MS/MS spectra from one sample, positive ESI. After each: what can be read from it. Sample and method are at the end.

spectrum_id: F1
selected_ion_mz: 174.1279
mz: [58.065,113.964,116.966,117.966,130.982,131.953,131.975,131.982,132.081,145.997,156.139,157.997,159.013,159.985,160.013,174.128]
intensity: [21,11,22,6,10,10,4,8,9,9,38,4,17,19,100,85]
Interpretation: Ion formula probably C12H16N+. Another ion of the same compound would help confirm this. Some main peaks are unassigned, so the spectrum may be mixed. RT 165 s.

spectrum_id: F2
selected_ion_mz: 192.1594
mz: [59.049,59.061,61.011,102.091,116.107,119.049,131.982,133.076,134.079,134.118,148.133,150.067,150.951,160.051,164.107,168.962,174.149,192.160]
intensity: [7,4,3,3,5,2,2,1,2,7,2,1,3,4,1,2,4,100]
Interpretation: Ion formula C9H22NO3+; adduct and structure open. A better scan would help confirm this. RT 165 s.

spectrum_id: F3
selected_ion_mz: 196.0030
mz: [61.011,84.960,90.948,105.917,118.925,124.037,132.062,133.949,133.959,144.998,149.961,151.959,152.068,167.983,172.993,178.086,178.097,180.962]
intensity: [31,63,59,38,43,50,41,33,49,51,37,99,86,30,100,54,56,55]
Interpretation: Reads as inorganic or metal-containing ion. A better scan would help confirm this. Confidence 0.78. RT 167 s.

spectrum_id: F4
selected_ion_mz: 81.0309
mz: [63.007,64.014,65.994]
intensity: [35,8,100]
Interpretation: Ion formula probably C3H6NaO+. Another ion of the same compound would help confirm this. RT 179 s.

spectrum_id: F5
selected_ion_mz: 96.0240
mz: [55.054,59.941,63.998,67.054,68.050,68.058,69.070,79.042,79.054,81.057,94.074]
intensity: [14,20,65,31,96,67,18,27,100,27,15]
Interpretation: Mass differences fit CH4O to 63.998. RT 181 s.

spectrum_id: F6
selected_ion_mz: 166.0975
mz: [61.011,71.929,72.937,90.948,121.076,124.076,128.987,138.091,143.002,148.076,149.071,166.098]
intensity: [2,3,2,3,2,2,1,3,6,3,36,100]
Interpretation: Likely formula C8H11N3O ([M+H]+, ion C8H12N3O+). Confidence 0.80. RT 184 s.
Peak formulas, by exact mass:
166.098 C8H12N3O+ (precursor)
149.071 C8H9N2O+
124.076 C7H10NO+
121.076 C7H9N2+

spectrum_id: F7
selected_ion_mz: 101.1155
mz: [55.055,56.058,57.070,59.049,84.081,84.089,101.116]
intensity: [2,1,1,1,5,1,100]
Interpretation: Mass differences fit NH3 to 84.089, C2H7N to 56.058. RT 197 s.

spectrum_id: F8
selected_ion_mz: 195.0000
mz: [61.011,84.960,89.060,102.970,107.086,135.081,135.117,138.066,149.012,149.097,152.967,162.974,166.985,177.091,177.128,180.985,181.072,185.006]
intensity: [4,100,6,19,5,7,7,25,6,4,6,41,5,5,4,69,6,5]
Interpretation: Reads as inorganic or metal-containing ion. Confidence 0.80. RT 223 s.

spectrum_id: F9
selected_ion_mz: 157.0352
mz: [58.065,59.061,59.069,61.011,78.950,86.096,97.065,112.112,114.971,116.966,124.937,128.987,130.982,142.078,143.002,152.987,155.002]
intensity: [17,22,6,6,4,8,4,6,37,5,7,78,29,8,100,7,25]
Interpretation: Ion formula probably C4H13O2S2+. Another ion of the same compound would help confirm this. RT 223 s.

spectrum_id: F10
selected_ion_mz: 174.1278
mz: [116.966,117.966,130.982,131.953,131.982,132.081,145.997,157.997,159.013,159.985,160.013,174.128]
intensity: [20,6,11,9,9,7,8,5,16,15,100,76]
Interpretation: Ion formula probably C12H16N+. Another ion of the same compound would help confirm this. Some main peaks are unassigned, so the spectrum may be mixed. RT 231 s.

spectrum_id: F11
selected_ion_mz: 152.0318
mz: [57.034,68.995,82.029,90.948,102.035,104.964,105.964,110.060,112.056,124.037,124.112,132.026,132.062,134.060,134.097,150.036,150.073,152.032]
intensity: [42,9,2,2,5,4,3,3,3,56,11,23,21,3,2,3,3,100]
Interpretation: Ion formula probably C5H7NNaO3+. Another ion of the same compound would help confirm this. Confidence 0.90. RT 249 s.
Peak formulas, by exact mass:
152.032 C5H7NNaO3+ (precursor)
124.037 C4H7NNaO2+
82.029 C4H4NO+
68.995 CH2NaO2+
57.034 C3H5O+

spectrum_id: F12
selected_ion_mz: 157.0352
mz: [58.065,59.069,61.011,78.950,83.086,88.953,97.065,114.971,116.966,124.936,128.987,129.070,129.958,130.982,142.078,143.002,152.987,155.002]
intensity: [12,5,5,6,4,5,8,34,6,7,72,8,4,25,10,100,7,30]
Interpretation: Ion formula probably C4H13O2S2+. Another ion of the same compound would help confirm this. RT 255 s.

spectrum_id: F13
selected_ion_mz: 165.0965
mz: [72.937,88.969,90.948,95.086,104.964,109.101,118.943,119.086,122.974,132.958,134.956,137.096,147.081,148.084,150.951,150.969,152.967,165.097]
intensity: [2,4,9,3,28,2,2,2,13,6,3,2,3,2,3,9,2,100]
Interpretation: No confident match or formula. RT 266 s.

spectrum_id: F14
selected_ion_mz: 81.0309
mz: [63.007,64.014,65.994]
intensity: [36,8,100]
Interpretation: Ion formula probably C3H6NaO+. Another ion of the same compound would help confirm this. RT 271 s.

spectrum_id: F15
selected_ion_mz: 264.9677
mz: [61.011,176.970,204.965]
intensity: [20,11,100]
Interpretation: Reads as inorganic or metal-containing ion. Confidence 0.80. RT 292 s.

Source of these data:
MS platform: Q Exactive HF
Material: river surface water
Method: LC-HRMS Q Exactive HF, positive mode
Extract: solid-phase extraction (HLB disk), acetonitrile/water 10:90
Setting: river, Luxembourg monitoring
Dataset: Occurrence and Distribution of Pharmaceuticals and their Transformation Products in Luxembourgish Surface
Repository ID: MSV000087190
